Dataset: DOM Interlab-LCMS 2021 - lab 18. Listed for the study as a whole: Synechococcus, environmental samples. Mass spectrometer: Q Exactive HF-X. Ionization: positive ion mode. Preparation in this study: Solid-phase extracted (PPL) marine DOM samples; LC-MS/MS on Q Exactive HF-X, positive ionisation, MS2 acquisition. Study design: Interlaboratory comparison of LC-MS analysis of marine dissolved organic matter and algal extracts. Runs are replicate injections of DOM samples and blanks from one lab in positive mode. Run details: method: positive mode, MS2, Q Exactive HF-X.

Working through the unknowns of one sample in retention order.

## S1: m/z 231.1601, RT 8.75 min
69.071=26 C5H9+, 79.055=8 C6H7+, 81.070=16 C6H9+, 83.086=9 C6H11+, 93.070=12 C7H9+, 95.086=13 C7H11+, 97.065=19 C6H9O+, 107.086=16 C8H11+, 109.102=9 C8H13+, 119.086=10 C9H11+,
121.101=14 C9H13+, 133.101=8 C10H13+ loss of C2H10O4, 135.117=100 C10H15+ loss of C2H8O4, 136.120=11, 145.101=22 C11H13+ loss of CH10O4, 147.117=16 C11H15+ loss of CH8O4, 153.127=82 C10H17O+ loss of C2H6O3, 154.131=7, 157.101=13, 159.117=10 C12H15+ loss of H8O4,
163.112=23 C11H15O+ loss of CH8O3, 165.128=9 C11H17O+ loss of CH6O3, 171.081=8, 171.117=18, 173.096=12, 173.133=8, 175.112=8, 181.122=8 C11H17O2+ loss of CH6O2, 185.133=10, 185.154=8 C11H21O2+ loss of CH2O2,
187.112=7, 189.091=7, 229.123=14, 229.144=19, 229.159=8, 231.159=70 C12H23O4+ precursor
Best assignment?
Tentatively 11-methoxy-11-oxoundecanoic acid, COC(=O)CCCCCCCCCC(=O)O or a related isomer (C12H22O4, [M+H]+).
Possible structures for C12H22O4 [M+H]+ (probability): 11-methoxy-11-oxoundecanoic acid, COC(=O)CCCCCCCCCC(=O)O 0.11 | Dodecanedioic acid, O=C(O)CCCCCCCCCCC(=O)O 0.11 | something else 0.78

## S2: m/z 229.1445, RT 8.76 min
69.071=23 C5H9+, 81.071=27 C6H9+, 93.070=16 C7H9+, 95.086=22 C7H11+, 97.065=15 C6H9O+, 99.045=14 C5H7O2+, 105.070=14 C8H9+, 107.086=20 C8H11+, 109.102=22 C8H13+, 119.086=21 C9H11+,
121.101=16 C9H13+, 123.117=19 C9H15+, 130.159=38, 133.101=25 C10H13+ loss of C2H8O4, 135.117=59 C10H15+ loss of C2H6O4, 137.096=13 C9H13O+ loss of C3H8O3, 145.101=15 C11H13+ loss of CH8O4, 147.117=64 C11H15+ loss of CH6O4, 151.112=16 C10H15O+ loss of C2H6O3, 153.128=47 C10H17O+ loss of C2H4O3,
157.101=29 C12H13+ loss of H8O4, 163.112=14 C11H15O+ loss of CH6O3, 165.128=33 C11H17O+ loss of CH2O2 + H2O, 169.101=22, 171.117=21, 173.096=12, 175.112=20 C12H15O+ loss of 3 H2O, 183.117=18, 185.133=16, 187.112=18,
193.123=12 C12H17O2+ loss of 2 H2O, 201.091=14, 201.128=18, 211.133=30 C12H19O3+ loss of H2O, 227.143=19, 229.144=100 C12H21O4+ precursor
Annotation?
C12H21O4+; most likely C12H20O4 as [M+H]+. No structure assigned.

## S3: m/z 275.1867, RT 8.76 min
81.071=18 C6H9+, 95.086=16 C7H11+, 105.070=16 C8H9+, 107.086=16 C8H11+, 119.086=24 C9H11+, 121.101=16 C9H13+, 131.086=15 C10H11+, 133.101=25 C10H13+, 145.101=18 C11H13+, 147.117=78 C11H15+,
157.101=33 C12H13+, 159.117=18 C12H15+, 161.096=14 C11H13O+, 165.128=40 C11H17O+, 171.117=23 C13H15+, 173.096=22 C12H13O+, 173.133=15 C13H17+, 175.112=50 C12H15O+, 187.112=25 C13H15O+ loss of CH12O4, 193.123=100 C12H17O2+ loss of C2H10O3,
199.112=18, 201.091=17, 201.128=22, 203.107=17, 207.138=18 C13H19O2+ loss of CH8O3, 215.107=45, 215.143=23, 217.123=33, 225.149=38 C13H21O3+ loss of CH6O2, 229.123=26,
231.138=27, 243.102=18, 247.133=22, 257.117=15, 257.153=19, 259.133=23
Identity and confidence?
C14H27O5+; most likely C14H26O5 as [M+H]+. No structure assigned.

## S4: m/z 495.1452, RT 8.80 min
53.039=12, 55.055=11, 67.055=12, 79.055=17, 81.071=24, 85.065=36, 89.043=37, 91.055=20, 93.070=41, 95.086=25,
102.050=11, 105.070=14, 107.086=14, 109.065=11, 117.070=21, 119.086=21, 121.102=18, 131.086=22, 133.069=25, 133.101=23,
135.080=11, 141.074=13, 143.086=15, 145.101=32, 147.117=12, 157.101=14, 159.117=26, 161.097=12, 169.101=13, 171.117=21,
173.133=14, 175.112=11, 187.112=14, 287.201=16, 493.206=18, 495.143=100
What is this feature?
By mass alone: 173.133 C13H17+, 171.117 C13H15+, 169.101 C13H13+, 159.117 C12H15+, 157.101 C12H13+, 147.117 C11H15+, 145.101 C11H13+, 143.086 C11H11+, 133.101 C10H13+, 131.086 C10H11+, 121.102 C9H13+, 119.086 C9H11+, 117.070 C9H9+, 109.065 C7H9O+, 107.086 C8H11+, 105.070 C8H9+, 95.086 C7H11+, 93.070 C7H9+, 91.055 C7H7+, 85.065 C5H9O+, 81.071 C6H9+, 79.055 C6H7+, 67.055 C5H7+, 55.055 C4H7+, 53.039 C4H5+. Possible markers: 91.055 (benzyl or tropylium). Candidate ion formulas, none certain: C22H27N2O9S+ (score 0.12, explains 96%).

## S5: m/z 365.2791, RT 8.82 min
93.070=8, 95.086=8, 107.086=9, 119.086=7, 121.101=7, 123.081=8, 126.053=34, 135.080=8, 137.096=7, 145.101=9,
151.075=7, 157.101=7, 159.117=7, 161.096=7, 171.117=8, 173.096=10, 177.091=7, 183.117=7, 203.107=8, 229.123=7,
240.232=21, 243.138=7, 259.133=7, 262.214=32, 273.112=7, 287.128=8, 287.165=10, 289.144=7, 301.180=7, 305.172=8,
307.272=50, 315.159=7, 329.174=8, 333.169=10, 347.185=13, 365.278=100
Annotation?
By mass alone: 159.117 C12H15+, 157.101 C12H13+, 145.101 C11H13+, 121.101 C9H13+, 119.086 C9H11+, 107.086 C8H11+, 95.086 C7H11+, 93.070 C7H9+.

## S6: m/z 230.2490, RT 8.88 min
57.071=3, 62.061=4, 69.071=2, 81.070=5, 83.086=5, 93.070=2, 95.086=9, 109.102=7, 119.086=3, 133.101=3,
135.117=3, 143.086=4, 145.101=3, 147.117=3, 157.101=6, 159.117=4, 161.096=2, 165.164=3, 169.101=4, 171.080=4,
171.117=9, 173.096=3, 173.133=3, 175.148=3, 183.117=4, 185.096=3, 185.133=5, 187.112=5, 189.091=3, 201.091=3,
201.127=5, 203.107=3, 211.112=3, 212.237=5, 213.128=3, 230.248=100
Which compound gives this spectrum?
Tentative composition C14H32NO+.

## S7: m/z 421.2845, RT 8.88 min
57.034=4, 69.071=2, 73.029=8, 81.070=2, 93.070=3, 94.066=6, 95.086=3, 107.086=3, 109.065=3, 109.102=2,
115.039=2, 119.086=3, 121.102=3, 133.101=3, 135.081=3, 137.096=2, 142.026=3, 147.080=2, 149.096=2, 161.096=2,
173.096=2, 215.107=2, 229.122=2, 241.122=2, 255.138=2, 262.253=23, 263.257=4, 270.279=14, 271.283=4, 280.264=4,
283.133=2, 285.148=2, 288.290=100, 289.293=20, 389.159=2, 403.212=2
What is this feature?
By mass alone: 94.066 C6H8N+, 73.029 C3H5O2+.

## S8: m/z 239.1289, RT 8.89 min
57.034=4 C3H5O+, 81.070=7 C6H9+, 95.050=5 C6H7O+, 95.086=8 C7H11+, 107.086=5 C8H11+, 109.065=6 C7H9O+, 109.102=8 C8H13+, 111.044=6 C6H7O2+, 111.081=4, 119.086=5 C9H11+,
121.101=5 C9H13+, 133.101=4, 135.117=4 C10H15+, 145.101=4, 147.117=5 C11H15+ loss of C2H4O4, 149.096=4, 153.127=5 C10H17O+ loss of C3H2O3, 161.133=7 C12H17+ loss of CH2O4, 163.112=8 C11H15O+ loss of C2H4O3, 165.091=100 C10H13O2+ loss of C3H6O2,
166.094=9, 179.107=4 C11H15O2+ loss of C2H4O2, 179.143=7, 181.122=8 C11H17O2+ loss of C2H2O2, 183.174=4, 189.128=4, 191.107=8 C12H15O2+ loss of CH4O2, 195.102=5 C11H15O3+ loss of C2H4O, 207.102=9 C12H15O3+ loss of CH4O, 207.138=11,
209.060=11, 209.117=5 C12H17O3+ loss of CH2O, 227.128=5, 237.127=7, 237.148=5, 239.128=26 C13H19O4+ precursor
Annotation?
C13H19O4+; most likely C13H18O4 as [M+H]+. No structure assigned.

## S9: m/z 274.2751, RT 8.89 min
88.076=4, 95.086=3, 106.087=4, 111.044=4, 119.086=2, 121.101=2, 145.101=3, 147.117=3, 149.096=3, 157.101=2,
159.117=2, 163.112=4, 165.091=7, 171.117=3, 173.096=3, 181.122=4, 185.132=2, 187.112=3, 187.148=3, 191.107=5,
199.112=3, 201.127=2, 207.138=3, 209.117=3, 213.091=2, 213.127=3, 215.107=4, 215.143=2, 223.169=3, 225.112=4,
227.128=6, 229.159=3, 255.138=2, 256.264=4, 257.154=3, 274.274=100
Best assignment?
Tentative composition C16H36NO2+.

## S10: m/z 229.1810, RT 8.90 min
67.055=25 C5H7+, 69.071=26 C5H9+, 81.070=48 C6H9+, 83.086=55 C6H11+, 93.070=21 C7H9+, 95.086=97 C7H11+, 97.102=18 C7H13+, 107.086=19 C8H11+, 109.102=76 C8H13+, 119.086=30 C9H11+,
123.117=19 C9H15+, 133.101=26 C10H13+ loss of C3H12O3, 135.117=28 C10H15+ loss of C3H10O3, 143.086=24, 145.101=23 C11H13+ loss of C2H12O3, 147.117=21 C11H15+ loss of C2H10O3, 153.128=17 C10H17O+ loss of C3H8O2, 157.101=32, 159.081=17, 159.117=23 C12H15+ loss of CH10O3,
165.164=40 C12H21+ loss of CH2O2 + H2O, 169.101=44, 171.081=19, 171.117=39, 173.096=26, 175.148=41 C13H19+ loss of 3 H2O, 183.117=38, 185.096=26, 185.133=29, 187.076=18,
187.112=38, 201.091=22, 201.128=34, 211.112=23, 227.143=34, 229.180=100 C13H25O3+ precursor
What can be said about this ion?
Tentative composition C13H25O3+.

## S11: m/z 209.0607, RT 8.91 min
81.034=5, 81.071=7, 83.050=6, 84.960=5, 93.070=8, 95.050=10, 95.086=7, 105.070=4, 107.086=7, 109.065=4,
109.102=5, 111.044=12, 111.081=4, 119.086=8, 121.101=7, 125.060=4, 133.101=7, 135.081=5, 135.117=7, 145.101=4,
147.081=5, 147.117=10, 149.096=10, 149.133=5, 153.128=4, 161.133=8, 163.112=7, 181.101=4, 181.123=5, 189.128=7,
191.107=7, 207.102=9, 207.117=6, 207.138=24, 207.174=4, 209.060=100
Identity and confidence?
By mass alone: 83.050 C5H7O+.

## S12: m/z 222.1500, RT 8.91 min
67.055=2 C5H7+, 81.071=3 C6H9+, 93.070=2 C7H9+, 95.050=7 C6H7O+, 95.086=3 C7H11+, 97.065=2 C6H9O+, 105.070=2 C8H9+, 107.086=3 C8H11+, 109.102=2 C8H13+, 119.086=3 C9H11+,
121.101=3 C9H13+, 123.081=2 C8H11O+ loss of C5H9NO, 125.060=2 C7H9O2+ loss of C6H11N, 133.101=3 C10H13+ loss of C3H7NO2, 135.081=2 C9H11O+ loss of C4H9NO, 135.117=2 C10H15+ loss of C3H5NO2, 145.101=2 C11H13+ loss of C2H7NO2, 147.081=2 C10H11O+ loss of C3H9NO, 147.117=5 C11H15+ loss of C2H5NO2, 149.023=5,
149.096=2 C10H13O+ loss of C3H7NO, 159.117=2 C12H15+ loss of CH5NO2, 161.060=2, 161.096=4 C11H13O+ loss of C2H7NO, 161.133=3 C12H17+ loss of CH3NO2, 163.075=2 C10H11O2+ loss of C3H9N, 163.112=6 C11H15O+ loss of C2H5NO, 163.148=2 C12H19+ loss of CHNO2, 177.055=2, 177.128=2 C12H17O+ loss of CH3NO,
187.148=3, 195.117=2, 205.123=2 C13H17O2+ loss of NH3, 205.159=2, 220.206=4, 222.149=100 C13H20NO2+ precursor
What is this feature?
Tentative composition C13H20NO2+.

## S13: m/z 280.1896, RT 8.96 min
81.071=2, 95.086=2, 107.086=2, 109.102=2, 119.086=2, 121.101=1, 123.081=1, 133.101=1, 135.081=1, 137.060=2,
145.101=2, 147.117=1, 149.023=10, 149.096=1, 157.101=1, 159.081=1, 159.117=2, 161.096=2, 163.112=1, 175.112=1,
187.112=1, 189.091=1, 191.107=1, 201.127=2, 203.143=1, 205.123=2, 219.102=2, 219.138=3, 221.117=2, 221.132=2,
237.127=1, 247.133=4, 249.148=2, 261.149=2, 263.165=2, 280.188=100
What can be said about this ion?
The ion is C14H27NNaO3+. Another ion of the same compound would help confirm this.

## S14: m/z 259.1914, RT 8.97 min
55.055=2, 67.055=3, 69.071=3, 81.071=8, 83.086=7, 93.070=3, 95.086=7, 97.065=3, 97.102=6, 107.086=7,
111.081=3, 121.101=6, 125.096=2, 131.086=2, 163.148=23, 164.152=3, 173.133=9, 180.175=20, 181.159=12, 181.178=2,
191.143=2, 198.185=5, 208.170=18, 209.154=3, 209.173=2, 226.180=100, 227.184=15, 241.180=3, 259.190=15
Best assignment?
C14H27O4+; most likely C14H26O4 as [M+H]+. No structure assigned. Some main peaks are unassigned, so the spectrum may be mixed.

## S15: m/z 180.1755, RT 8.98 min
55.055=3 C4H7+, 67.055=3 C5H7+, 69.071=4 C5H9+, 79.055=3 C6H7+, 81.071=11 C6H9+ loss of C6H13N, 83.086=6 C6H11+ loss of C6H11N, 84.081=2 C5H10N+ loss of C7H12, 91.055=2 C7H7+ loss of C5H15N, 93.070=6 C7H9+ loss of C5H13N, 95.086=10 C7H11+ loss of C5H11N,
96.081=2 C6H10N+ loss of C6H12, 97.065=3, 97.102=4 C7H13+ loss of C5H9N, 98.097=1 C6H12N+ loss of C6H10, 105.070=2, 107.086=9 C8H11+ loss of C4H11N, 109.065=2, 109.102=4 C8H13+ loss of C4H9N, 110.097=2 C7H12N+ loss of C5H10, 111.081=3,
119.086=5, 121.065=1, 121.101=13 C9H13+ loss of C3H9N, 123.081=4, 123.117=1 C9H15+ loss of C3H7N, 124.112=2 C8H14N+ loss of C4H8, 133.101=3, 135.117=5 C10H15+ loss of C2H7N, 137.096=4, 137.133=1 C10H17+ loss of C2H5N,
151.112=1, 161.096=2, 161.133=9, 163.112=2, 163.148=14 C12H19+ loss of NH3, 180.175=100 C12H22N+ precursor
Annotation?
C12H22N+; most likely C12H21N as [M+H]+. No structure assigned.

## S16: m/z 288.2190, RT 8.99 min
57.071=23 C4H9+, 70.066=10, 71.086=19 C5H11+, 72.071=8, 72.074=6, 85.102=12 C6H13+, 88.076=39, 102.092=4, 106.087=100, 107.090=4,
135.117=4 C10H15+, 159.117=9 C12H15+, 177.127=12 C12H17O+, 209.154=10 C13H21O2+ loss of C2H9NO2, 211.169=21 C13H23O2+ loss of C2H7NO2, 239.164=45 C14H23O3+ loss of CH7NO, 240.168=5, 270.278=6
Identity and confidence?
Tentative composition C15H30NO4+.
